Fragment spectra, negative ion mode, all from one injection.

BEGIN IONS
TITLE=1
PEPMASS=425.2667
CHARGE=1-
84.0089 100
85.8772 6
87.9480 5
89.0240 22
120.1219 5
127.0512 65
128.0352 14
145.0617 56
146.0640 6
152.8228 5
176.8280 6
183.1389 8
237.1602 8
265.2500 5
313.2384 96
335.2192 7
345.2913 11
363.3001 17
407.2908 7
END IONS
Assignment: Best ion formula, uncertain: C22H37N2O6-. Estimated probability 0.51. The spectrum may be mixed. Retention 85 s. Collision energy 30.
Peak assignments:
- 84.0089 C3H2NO2-
- 89.0240 C3H5O3-
- 127.0512 C5H7N2O2-
- 128.0352 C5H6NO3-
- 145.0617 C5H9N2O3-
- 183.1389 C11H19O2-
- 237.1602 C13H21N2O2-
- 313.2384 C18H33O4-
- 335.2192 C15H31N2O6- (loss of C7H6)

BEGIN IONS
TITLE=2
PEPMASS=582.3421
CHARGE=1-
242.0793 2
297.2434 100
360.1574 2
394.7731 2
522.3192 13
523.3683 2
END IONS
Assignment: Tentatively the lipid LPC 18:1;O (C26H52NO8P, [M+HCOO]-). Estimated probability 0.67. Retention 94 s. Collision energy 30.
Peak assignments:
- 297.2434 C18H33O3-
- 522.3192 C25H49NO8P- (loss of C2H4O2)

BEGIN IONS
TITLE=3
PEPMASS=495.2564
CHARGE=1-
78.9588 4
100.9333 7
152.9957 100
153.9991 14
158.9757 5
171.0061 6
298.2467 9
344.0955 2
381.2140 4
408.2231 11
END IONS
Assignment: The ion is C22H41NO9P-. Likely class: Glycerophospholipids. The selected precursor is its M+1 isotope peak. Estimated probability 0.98. Retention 92 s. Collision energy 30.

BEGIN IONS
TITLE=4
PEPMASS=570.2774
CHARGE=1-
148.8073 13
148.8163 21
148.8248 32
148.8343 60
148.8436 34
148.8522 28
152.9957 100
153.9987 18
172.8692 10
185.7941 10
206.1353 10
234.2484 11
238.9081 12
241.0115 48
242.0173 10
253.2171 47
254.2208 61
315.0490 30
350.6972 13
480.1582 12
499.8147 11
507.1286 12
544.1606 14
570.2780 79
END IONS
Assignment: The ion is C25H46O12P-. The selected precursor is its M+1 isotope peak. Retention 92 s. Collision energy 30.

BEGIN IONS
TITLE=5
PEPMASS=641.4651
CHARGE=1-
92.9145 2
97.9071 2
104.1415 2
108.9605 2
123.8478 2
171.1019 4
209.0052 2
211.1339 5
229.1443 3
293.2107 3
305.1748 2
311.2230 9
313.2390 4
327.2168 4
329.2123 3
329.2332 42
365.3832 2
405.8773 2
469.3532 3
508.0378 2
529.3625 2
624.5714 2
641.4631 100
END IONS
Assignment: Best ion formula, uncertain: C36H65O9-. Estimated probability 0.54. Retention 88 s. Collision energy 30.
Peak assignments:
- 171.1019 C9H15O3-
- 211.1339 C12H19O3-
- 229.1443 C12H21O4-
- 293.2107 C18H29O3-
- 305.1748 C18H25O4-
- 311.2230 C18H31O4-
- 313.2390 C18H33O4-
- 327.2168 C18H31O5-
- 329.2123 C21H29O3-
- 329.2332 C18H33O5-
- 469.3532 C27H49O6-
- 641.4631 C36H65O9- (precursor)

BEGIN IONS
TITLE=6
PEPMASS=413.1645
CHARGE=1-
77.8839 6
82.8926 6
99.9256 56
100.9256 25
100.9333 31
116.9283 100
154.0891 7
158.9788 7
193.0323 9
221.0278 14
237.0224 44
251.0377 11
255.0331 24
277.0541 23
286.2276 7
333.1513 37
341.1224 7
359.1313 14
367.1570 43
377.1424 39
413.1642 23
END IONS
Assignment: Mass differences fit 2 H2O to 377.1424, CH2O2 to 367.1570, 3 H2O to 359.1313. Retention 85 s. Collision energy 30.

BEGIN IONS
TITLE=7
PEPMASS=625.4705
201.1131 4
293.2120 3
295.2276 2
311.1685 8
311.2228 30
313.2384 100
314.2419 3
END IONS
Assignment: Formula candidates: C37H61N4O4-, score 0.13. Retention 86 s. Collision energy 30.

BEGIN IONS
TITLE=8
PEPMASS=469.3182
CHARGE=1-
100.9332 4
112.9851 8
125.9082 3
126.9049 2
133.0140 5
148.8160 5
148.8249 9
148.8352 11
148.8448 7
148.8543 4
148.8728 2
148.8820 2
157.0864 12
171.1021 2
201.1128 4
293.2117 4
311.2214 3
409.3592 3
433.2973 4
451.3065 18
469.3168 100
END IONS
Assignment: C26H45O7-; most likely C26H46O7 as [M-H]-. No structure assigned. Retention 89 s. Collision energy 30.

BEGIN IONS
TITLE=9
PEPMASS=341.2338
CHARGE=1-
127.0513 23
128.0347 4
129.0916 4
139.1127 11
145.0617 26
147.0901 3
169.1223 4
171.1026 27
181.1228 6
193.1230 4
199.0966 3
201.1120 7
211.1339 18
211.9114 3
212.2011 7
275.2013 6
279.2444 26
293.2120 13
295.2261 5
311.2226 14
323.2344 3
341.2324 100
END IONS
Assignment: Best ion formula, uncertain: C19H33O5-. Estimated probability 0.66. Retention 88 s. Collision energy 30.
Peak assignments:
- 129.0916 C7H13O2-
- 139.1127 C9H15O-
- 169.1223 C10H17O2-
- 171.1026 C9H15O3-
- 181.1228 C11H17O2-
- 193.1230 C12H17O2-
- 199.0966 C10H15O4-
- 201.1120 C10H17O4-
- 211.1339 C12H19O3-
- 275.2013 C18H27O2- (loss of CH6O3)
- 293.2120 C18H29O3- (loss of CH4O2)
- 295.2261 C18H31O3- (loss of CH2O2)
- 311.2226 C18H31O4- (loss of CH2O)
- 341.2324 C19H33O5- (precursor)

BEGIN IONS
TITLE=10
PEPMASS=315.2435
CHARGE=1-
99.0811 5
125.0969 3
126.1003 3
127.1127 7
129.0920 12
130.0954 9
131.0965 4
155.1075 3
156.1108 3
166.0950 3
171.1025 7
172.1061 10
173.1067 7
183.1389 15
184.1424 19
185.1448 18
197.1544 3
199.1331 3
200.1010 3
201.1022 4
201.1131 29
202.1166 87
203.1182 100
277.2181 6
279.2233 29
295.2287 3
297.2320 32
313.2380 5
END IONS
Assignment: Mass differences fit H2O to 297.2320, 2 H2O to 279.2233. Retention 88 s. Collision energy 30.

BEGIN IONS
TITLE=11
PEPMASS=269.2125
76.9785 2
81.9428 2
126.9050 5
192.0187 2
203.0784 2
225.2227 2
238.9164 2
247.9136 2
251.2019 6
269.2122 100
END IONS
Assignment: The ion is C16H29O3-. Retention 92 s. Collision energy 30.

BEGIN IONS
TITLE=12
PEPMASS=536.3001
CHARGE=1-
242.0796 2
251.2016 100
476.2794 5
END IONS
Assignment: Tentatively the lipid LPC 16:2 (C24H46NO7P, [M+HCOO]-). Estimated probability 0.70. Retention 91 s. Collision energy 30.
Peak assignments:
- 251.2016 C16H27O2-
- 476.2794 C23H43NO7P- (loss of C2H4O2)

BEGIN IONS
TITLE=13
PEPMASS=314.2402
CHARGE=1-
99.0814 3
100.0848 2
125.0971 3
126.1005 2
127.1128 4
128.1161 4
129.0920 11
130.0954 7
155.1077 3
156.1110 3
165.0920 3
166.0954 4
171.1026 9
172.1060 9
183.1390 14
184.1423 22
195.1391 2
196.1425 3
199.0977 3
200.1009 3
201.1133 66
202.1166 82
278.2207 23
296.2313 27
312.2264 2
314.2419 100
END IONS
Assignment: Best ion formula, uncertain: C18H33O4-. The selected precursor is its M+1 isotope peak. Retention 87 s. Collision energy 30.

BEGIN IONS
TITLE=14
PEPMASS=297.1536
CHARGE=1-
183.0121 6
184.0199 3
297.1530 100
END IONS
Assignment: Tentatively 4-decan-3-ylbenzenesulfonic acid, CCCCCCCC(CC)c1ccc(S(=O)(=O)O)cc1 or a related isomer (C16H26O3S, [M-H]-). Likely class: Benzene and substituted derivatives. Estimated probability 0.51. Retention 85 s. Collision energy 30.
Peak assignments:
- 183.0121 C8H7O3S-
- 184.0199 C8H8O3S-•
- 297.1530 C16H25O3S- (precursor)
Possible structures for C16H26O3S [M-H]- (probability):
- 18% 4-decan-2-ylbenzenesulfonic acid, CCCCCCCCC(C)c1ccc(S(=O)(=O)O)cc1
- 7% 4-decan-3-ylbenzenesulfonic acid, CCCCCCCC(CC)c1ccc(S(=O)(=O)O)cc1
- 5% C10-LAS, CCCCCCC(CCC)c1ccc(S(=O)(=O)O)cc1
- 3% 4-decan-5-ylbenzenesulfonic acid, CCCCCC(CCCC)c1ccc(S(=O)(=O)O)cc1
- 67% other

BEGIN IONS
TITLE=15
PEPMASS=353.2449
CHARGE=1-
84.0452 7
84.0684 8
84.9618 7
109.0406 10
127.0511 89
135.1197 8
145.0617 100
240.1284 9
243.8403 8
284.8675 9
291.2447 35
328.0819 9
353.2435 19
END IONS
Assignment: Tentatively the lipid FA 14:1 amide of glutamine (C19H34N2O4, [M-H]-). Estimated probability 0.62. Retention 94 s. Collision energy 30.
Peak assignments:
- 84.0452 C4H6NO-
- 109.0406 C5H5N2O-
- 127.0511 C5H7N2O2-
- 145.0617 C5H9N2O3-
- 291.2447 C18H31N2O- (loss of CH2O3)
- 353.2435 C19H33N2O4- (precursor)

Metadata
Source: Helicoverpa armigera
Acquired on: Thermo Fusion Tribrid Orbitrap
Medium: artificial diet
Method: negative mode
Material: whole larvae
Time: late response (48 h)
Treatment: artificial diet (control)
Sample metadata: sample source: Late
Dataset: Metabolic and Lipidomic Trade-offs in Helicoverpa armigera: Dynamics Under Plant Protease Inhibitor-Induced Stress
